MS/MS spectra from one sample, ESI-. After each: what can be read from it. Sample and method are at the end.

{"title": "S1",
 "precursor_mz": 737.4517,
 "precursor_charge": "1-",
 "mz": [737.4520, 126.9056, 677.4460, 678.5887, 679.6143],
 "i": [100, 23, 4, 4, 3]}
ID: Best ion formula, uncertain: C37H69O12S-. This scan alone may not settle the call. RT 9.2 min.

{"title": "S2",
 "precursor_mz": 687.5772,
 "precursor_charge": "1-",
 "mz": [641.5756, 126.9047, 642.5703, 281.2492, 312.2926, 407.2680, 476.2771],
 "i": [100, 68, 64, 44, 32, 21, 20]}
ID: Likely inorganic or metal-containing ion. RT 9.2 min.

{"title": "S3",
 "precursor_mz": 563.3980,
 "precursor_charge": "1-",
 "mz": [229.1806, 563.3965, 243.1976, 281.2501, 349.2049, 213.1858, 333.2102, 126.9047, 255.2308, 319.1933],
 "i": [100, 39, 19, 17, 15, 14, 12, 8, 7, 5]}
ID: Candidate ion formulas, none certain: C34H51N4O3- (72% of fragment height). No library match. RT 9.2 min.

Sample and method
Organism: Asparagopsis taxiformis
MS platform: Bruker timsTOF
Extract: crude extract
Sampling year: 2022
Material: gametophyte thalli
Time: Spring
Sample metadata: fractiontype: Crude; chromatography: Reversed phase; Phenomenex Kinetex C18 (50 x 2.1mm,1.7um)
Project: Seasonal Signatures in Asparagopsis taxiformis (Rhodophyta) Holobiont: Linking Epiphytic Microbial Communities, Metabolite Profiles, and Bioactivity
